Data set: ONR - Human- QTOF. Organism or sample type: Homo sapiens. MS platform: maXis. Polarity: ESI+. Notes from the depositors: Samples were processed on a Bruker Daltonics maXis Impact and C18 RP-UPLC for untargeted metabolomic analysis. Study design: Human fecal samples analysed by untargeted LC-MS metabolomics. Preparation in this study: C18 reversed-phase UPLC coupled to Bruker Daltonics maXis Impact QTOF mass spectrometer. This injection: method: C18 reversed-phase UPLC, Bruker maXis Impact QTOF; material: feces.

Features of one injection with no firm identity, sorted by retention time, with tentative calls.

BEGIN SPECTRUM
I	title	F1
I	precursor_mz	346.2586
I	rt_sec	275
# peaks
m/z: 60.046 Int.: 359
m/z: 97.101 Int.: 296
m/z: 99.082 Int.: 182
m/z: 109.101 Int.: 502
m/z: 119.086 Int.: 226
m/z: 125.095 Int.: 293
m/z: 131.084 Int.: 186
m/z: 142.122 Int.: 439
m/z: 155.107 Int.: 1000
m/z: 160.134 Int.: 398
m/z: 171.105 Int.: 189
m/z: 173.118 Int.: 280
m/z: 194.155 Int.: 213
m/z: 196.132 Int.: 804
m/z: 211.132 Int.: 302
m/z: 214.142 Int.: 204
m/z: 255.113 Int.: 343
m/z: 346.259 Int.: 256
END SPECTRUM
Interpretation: Best ion formula, uncertain: C18H36NO5+. This spectrum alone may not be enough to confirm it.

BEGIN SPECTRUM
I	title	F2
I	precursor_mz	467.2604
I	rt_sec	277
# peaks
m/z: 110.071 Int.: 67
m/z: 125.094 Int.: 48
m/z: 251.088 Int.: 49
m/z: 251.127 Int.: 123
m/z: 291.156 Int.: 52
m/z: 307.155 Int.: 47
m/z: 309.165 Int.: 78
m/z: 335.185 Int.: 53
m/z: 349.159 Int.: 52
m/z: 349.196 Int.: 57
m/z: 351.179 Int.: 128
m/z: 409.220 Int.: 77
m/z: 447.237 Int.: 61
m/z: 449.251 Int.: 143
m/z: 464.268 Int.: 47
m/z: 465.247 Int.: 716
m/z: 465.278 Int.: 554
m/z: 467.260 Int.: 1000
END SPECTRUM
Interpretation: Precursor loses H2O to 449.251. Fragments with one fitting formula: 110.071 C5H8N3+. Formula: undetermined. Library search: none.

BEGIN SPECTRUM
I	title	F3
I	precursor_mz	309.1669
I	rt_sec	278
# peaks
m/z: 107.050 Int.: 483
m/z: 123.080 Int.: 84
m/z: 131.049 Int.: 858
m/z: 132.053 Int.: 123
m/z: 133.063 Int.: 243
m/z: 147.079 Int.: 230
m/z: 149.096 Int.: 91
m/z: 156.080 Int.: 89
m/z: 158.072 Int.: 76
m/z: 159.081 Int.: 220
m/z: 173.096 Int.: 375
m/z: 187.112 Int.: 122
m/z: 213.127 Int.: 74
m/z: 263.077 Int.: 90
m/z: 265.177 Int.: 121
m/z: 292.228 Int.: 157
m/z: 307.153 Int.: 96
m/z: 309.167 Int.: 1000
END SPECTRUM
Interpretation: Precursor loses CO2 to 265.177. Fragments with one fitting formula: 107.050 C7H7O+. Formula: undetermined. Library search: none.

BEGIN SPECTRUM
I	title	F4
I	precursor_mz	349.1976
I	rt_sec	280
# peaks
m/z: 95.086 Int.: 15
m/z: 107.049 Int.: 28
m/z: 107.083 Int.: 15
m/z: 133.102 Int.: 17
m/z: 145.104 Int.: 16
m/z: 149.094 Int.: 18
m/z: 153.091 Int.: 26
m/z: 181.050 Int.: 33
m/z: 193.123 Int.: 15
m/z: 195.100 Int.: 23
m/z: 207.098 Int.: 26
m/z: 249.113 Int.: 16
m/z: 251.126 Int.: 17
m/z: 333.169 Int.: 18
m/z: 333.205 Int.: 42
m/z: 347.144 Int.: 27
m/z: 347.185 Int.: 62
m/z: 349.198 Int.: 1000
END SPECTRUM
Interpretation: Fragments with one fitting formula: 133.102 C10H13+, 107.049 C7H7O+. Formula: undetermined. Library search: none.

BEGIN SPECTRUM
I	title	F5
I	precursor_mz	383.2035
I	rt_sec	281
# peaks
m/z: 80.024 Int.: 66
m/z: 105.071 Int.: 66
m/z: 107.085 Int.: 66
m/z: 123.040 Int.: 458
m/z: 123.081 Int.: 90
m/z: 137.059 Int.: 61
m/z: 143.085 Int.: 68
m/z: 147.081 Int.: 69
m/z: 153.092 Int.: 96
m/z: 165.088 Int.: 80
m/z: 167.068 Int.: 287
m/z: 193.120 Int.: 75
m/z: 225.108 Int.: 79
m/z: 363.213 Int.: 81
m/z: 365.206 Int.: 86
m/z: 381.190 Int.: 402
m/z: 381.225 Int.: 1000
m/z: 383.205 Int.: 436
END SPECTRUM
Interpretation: Best ion formula, uncertain: C18H32NaO7+. This scan alone may not settle the call.

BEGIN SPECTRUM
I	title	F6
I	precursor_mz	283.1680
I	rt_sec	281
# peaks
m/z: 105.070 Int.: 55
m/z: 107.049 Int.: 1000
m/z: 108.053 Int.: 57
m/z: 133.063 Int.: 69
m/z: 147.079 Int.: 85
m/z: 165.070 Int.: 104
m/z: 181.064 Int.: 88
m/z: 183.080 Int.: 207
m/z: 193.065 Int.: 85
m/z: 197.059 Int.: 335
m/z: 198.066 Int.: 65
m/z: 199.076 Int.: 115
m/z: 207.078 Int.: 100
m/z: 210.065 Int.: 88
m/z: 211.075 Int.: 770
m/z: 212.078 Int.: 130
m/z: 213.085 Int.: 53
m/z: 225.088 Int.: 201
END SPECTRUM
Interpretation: Best ion formula, uncertain: C19H23O2+.
Fragment ions: 211.075 = C14H11O2+ loss of C5H12; 199.076 = C13H11O2+ loss of C6H12; 197.059 = C13H9O2+ loss of C6H14; 183.080 = C13H11O+ loss of C6H12O; 181.064 = C13H9O+ loss of C6H14O; 165.070 = C13H9+ loss of C6H14O2; 107.049 = C7H7O+ loss of C12H16O; 105.070 = C8H9+ loss of C11H14O2

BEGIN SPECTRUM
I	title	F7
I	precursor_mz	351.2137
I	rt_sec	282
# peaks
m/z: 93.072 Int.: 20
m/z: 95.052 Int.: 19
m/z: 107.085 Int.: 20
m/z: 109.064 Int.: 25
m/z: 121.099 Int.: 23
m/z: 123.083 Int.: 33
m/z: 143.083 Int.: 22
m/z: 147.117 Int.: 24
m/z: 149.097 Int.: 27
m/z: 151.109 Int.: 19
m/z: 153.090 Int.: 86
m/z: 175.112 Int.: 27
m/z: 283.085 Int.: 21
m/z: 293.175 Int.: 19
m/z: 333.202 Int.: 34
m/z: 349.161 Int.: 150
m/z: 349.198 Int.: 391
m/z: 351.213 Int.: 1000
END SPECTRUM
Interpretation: Likely formula C18H32O5 ([M+Na]+, ion C18H32NaO5+).

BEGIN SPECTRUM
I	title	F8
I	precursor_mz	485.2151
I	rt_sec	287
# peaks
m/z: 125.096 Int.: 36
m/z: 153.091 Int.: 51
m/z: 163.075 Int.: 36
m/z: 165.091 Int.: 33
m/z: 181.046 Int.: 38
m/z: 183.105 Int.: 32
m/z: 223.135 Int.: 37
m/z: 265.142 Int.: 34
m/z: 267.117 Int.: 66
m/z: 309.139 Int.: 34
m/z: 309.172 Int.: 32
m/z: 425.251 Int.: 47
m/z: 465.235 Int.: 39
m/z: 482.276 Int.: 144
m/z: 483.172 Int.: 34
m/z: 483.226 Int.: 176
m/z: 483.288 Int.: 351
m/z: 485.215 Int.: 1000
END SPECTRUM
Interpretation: Best ion formula, uncertain: C25H34NaO8+. This ion alone may not settle the call.

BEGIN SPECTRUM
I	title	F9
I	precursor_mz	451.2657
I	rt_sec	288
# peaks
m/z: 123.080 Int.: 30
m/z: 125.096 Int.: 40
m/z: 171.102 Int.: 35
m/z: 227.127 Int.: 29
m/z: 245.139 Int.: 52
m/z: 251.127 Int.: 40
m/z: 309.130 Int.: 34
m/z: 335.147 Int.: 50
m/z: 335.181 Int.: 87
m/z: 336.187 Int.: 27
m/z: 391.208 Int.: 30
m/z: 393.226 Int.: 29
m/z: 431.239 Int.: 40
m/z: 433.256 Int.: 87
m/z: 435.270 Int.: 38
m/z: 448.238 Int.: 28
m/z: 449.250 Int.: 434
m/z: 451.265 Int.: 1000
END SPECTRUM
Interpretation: Best ion formula, uncertain: C23H40NaO7+. This spectrum alone may not be enough to confirm it.

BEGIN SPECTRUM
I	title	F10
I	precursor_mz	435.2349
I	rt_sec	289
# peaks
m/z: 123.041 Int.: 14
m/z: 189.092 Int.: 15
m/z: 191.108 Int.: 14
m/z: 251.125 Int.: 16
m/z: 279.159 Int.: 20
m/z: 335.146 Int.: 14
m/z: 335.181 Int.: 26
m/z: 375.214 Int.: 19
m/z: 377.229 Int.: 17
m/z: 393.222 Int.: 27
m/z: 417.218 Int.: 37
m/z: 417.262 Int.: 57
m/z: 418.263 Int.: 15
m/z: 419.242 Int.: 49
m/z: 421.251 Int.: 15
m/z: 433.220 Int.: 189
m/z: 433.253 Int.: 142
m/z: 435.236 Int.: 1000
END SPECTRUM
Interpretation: Best ion formula, uncertain: C22H36NaO7+.

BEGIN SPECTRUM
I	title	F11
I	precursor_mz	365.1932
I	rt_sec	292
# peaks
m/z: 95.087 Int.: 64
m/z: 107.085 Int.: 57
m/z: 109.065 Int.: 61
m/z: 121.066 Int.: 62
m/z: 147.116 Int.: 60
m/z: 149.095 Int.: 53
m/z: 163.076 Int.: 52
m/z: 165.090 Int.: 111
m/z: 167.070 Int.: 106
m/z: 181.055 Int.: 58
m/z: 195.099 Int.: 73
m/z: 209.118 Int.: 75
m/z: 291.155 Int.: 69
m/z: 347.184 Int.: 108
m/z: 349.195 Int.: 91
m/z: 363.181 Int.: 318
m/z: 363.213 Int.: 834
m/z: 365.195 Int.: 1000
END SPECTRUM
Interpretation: Best ion formula, uncertain: C18H30NaO6+.

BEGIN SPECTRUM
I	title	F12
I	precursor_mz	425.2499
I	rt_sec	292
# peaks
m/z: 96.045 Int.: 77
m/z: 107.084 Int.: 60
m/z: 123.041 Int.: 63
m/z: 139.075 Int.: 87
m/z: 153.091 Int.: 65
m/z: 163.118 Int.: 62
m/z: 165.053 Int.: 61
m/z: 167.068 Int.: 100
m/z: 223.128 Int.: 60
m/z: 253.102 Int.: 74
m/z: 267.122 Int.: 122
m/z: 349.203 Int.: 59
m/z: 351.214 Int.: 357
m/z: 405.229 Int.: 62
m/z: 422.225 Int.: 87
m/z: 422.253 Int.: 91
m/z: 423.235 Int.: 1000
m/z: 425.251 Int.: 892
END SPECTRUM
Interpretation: Fragments with one fitting formula: 96.045 C5H6NO+. Formula: undetermined. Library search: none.

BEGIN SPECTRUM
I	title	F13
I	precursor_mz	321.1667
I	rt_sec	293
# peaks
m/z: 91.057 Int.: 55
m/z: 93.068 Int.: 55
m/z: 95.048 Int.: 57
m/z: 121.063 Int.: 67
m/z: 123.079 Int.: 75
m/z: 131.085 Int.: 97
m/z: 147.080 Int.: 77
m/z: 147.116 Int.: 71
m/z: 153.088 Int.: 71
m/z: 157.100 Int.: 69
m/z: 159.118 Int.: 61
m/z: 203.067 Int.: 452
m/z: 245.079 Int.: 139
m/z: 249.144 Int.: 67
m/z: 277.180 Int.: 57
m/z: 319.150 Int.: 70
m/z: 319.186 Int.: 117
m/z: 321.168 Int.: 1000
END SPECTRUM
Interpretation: Best ion formula, uncertain: C16H26NaO5+.
Fragment ions: 321.168 = precursor; 203.067 = C10H12NaO3+ loss of C6H14O2; 157.100 = C12H13+ loss of C4H13NaO5; 153.088 = C7H14NaO2+ loss of C9H12O3; 147.116 = C11H15+ loss of C5H11NaO5; 147.080 = C10H11O+ loss of C6H15NaO4; 131.085 = C10H11+ loss of C6H15NaO5; 123.079 = C6H12NaO+ loss of C10H14O4; 121.063 = C6H10NaO+

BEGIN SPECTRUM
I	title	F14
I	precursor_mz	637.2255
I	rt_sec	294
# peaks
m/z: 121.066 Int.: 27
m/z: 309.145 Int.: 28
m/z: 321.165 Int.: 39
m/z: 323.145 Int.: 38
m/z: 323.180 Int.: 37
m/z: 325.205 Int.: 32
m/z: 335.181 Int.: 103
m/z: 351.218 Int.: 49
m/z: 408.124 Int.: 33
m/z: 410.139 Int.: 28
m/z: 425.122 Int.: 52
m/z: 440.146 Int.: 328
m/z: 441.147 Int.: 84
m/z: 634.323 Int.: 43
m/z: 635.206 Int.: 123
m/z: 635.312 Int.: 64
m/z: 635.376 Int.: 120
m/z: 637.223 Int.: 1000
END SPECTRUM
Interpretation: Likely formula C32H38O12 ([M+Na]+, ion C32H38NaO12+). Likely class: Furanoid lignans.
Structure candidates for C32H38O12 [M+Na]+, most likely first: 0.18 buddlenol C, COc1cc(C(O)C(CO)Oc2c(OC)cc(C3OCC4C(c5cc(OC)c(O)c(OC)c5)OCC34)cc2OC)ccc1O; 0.13 COc1ccc(C(O)C(CO)Oc2c(OC)cc(C3OCC4C(c5cc(OC)c(O)c(OC)c5)OCC34)cc2OC)cc1O; 0.08 COc1cc(C(O)C(CO)Oc2c(OC)cc(C3OC(c4cc(OC)c(O)c(OC)c4)C4COCC34)cc2OC)ccc1O; 0.06 COc1cc(C2OCC3C(c4cc(OC)c(OC(CO)C(O)c5cccc(O)c5OC)c(OC)c4)OCC23)cc(OC)c1O; 0.06 COc1cc(C(O)C(OC)Oc2c(OC)cc(C3OCC4C(c5cc(OC)c(O)c(OC)c5)OCC34)cc2OC)ccc1O; 0.49 other
Fragment ions: 637.223 = precursor; 440.146 = C24H24O8+•; 425.122 = C23H21O8+; 335.181 = C26H23+; 323.180 = C25H23+; 321.165 = C25H21+

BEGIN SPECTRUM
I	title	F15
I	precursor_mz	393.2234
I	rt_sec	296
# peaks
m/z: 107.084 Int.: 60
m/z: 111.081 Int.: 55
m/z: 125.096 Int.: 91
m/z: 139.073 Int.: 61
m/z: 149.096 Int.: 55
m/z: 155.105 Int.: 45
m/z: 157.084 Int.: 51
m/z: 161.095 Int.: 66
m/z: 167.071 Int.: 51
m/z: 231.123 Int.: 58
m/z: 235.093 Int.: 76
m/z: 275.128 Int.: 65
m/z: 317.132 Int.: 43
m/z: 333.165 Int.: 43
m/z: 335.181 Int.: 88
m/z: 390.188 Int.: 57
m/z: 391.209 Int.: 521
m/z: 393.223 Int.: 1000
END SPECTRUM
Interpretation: Best ion formula, uncertain: C20H34NaO6+. This scan alone may not settle the call.

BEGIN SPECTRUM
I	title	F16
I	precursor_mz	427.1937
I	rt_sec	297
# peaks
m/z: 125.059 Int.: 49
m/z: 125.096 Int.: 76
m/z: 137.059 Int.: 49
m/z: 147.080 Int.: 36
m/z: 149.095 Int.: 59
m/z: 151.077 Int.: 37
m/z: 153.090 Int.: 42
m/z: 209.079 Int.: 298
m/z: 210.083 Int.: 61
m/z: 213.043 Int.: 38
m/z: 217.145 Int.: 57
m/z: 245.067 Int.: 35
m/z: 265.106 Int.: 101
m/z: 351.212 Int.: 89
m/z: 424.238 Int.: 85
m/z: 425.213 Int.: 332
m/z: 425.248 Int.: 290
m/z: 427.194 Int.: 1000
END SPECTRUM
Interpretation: Fragments with one fitting formula: 125.096 C8H13O+. Formula: undetermined. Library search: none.

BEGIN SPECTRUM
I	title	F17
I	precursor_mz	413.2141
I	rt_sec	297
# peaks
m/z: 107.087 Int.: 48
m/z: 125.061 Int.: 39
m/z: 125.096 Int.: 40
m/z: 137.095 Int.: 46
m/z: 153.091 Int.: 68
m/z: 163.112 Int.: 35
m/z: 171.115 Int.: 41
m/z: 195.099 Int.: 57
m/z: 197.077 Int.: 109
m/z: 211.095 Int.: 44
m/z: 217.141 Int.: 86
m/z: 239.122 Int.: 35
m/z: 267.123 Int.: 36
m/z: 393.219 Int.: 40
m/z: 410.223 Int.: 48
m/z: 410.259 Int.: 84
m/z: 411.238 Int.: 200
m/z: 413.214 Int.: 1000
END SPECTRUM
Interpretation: Fragments with one fitting formula: 163.112 C11H15O+. Formula: undetermined. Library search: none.

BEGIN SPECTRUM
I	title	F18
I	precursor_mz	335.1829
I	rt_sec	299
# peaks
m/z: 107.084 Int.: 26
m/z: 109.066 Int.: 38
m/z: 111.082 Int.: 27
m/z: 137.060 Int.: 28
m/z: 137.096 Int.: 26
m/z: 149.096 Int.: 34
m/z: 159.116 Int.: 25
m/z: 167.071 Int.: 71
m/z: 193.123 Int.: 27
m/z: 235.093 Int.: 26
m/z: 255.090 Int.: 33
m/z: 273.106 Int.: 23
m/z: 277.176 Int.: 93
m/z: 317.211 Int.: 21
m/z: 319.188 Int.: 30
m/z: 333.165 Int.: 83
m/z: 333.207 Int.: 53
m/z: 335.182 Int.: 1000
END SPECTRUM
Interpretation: Tentatively Arteether, CCOC1OC2OC3(C)CCC4C(C)CCC(C1C)C24OO3 (C17H28O5, [M+Na]+).
Structure candidates for C17H28O5 [M+Na]+, most likely first: 0.58 Arteether, CCOC1OC2OC3(C)CCC4C(C)CCC(C1C)C24OO3; 0.42 other
Fragment ions: 335.182 = precursor; 277.176 = C15H26NaO3+ loss of C2H2O2; 193.123 = C12H17O2+ loss of C5H11NaO3; 159.116 = C12H15+ loss of C5H13NaO5; 149.096 = C10H13O+ loss of C7H15NaO4; 137.096 = C9H13O+ loss of C8H15NaO4; 137.060 = C8H9O2+ loss of C9H19NaO3; 109.066 = C7H9O+

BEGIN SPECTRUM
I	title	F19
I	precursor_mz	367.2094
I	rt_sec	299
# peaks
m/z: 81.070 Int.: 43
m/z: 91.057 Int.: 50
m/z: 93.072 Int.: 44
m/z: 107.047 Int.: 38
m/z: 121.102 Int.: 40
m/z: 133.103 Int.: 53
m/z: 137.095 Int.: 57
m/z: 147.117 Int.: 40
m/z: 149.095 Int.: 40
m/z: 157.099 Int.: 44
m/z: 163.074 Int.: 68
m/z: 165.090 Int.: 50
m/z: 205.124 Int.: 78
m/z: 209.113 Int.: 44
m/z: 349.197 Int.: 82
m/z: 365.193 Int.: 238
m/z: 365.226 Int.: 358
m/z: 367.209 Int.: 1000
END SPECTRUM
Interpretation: Ion formula C18H32NaO6+; adduct and structure open. This scan alone may not settle the call.

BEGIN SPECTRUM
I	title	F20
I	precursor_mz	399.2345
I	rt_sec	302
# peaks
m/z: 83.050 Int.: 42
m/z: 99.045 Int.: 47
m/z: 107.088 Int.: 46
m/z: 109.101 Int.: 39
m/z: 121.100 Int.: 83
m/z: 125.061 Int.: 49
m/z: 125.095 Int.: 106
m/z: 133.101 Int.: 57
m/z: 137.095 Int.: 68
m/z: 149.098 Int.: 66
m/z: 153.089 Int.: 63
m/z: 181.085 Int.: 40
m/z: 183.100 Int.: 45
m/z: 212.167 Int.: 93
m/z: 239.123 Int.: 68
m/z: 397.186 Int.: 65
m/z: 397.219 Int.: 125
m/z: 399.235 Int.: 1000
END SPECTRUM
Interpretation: Fragments with one fitting formula: 133.101 C10H13+, 109.101 C8H13+, 83.050 C5H7O+. Formula: undetermined. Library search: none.

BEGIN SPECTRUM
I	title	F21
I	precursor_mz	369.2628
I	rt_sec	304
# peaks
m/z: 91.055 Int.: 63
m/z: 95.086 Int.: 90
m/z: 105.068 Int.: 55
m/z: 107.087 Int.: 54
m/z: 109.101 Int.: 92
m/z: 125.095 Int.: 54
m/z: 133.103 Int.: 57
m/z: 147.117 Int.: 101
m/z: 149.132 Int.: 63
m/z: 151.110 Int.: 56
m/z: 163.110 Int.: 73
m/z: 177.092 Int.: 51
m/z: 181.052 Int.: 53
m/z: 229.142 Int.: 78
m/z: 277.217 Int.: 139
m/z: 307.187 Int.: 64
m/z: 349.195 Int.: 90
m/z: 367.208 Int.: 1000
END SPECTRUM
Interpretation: Best ion formula, uncertain: C21H37O5+. This scan alone may not settle the call. Some main peaks are unassigned, so the spectrum may be mixed.

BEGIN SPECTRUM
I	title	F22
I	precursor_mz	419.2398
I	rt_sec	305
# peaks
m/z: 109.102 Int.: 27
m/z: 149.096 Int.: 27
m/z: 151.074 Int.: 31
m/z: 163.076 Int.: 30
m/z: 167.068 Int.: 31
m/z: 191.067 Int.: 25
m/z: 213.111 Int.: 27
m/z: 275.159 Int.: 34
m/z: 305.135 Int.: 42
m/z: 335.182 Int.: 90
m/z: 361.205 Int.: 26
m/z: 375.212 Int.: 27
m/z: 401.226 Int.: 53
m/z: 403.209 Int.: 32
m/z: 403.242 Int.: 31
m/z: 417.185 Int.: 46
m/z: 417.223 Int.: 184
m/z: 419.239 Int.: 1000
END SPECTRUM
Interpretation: Best ion formula, uncertain: C22H36NaO6+.

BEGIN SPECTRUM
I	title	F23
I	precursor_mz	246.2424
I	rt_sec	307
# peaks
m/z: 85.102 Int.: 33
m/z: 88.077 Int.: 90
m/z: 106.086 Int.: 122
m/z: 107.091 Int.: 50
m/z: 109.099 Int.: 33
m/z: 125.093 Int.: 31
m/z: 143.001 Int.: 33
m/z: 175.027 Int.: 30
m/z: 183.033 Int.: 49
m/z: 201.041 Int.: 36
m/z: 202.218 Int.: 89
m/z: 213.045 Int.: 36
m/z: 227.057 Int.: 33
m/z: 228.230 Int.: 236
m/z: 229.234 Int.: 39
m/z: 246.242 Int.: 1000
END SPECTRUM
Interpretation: Ion formula C14H32NO2+; adduct and structure open. This scan alone may not settle the call.

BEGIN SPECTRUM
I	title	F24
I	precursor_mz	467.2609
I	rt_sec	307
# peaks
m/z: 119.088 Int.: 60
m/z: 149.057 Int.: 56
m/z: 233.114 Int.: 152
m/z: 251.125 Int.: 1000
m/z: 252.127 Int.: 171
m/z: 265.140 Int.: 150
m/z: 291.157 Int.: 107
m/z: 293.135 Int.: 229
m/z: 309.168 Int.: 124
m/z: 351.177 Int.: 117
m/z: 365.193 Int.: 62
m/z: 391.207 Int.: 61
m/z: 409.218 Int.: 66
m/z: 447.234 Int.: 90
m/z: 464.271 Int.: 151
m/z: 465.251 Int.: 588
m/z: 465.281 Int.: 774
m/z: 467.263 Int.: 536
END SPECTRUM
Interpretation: Likely formula C23H40O8 ([M+Na]+, ion C23H40NaO8+).
Fragment ions: 467.263 = precursor; 409.218 = C20H34NaO7+ loss of C3H6O; 365.193 = C18H30NaO6+ loss of C5H10O2; 351.177 = C17H28NaO6+ loss of C6H12O2; 309.168 = C15H26NaO5+ loss of C8H14O3; 293.135 = C14H22NaO5+ loss of C9H18O3; 291.157 = C15H24NaO4+ loss of C8H16O4; 265.140 = C13H22NaO4+; 251.125 = C12H20NaO4+; 233.114 = C12H18NaO3+; 149.057 = C7H10NaO2+

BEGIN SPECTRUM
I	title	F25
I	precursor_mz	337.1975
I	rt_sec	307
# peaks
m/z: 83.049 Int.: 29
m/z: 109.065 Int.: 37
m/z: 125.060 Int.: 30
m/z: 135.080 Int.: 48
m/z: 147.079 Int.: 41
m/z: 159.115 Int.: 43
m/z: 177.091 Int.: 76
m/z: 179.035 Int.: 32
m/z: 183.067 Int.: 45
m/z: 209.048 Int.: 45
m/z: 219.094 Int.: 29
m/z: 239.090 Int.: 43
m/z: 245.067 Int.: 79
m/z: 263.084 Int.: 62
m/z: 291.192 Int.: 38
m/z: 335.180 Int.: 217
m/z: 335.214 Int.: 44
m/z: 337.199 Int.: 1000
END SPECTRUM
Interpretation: Best ion formula, uncertain: C17H30NaO5+. This scan alone may not settle the call.
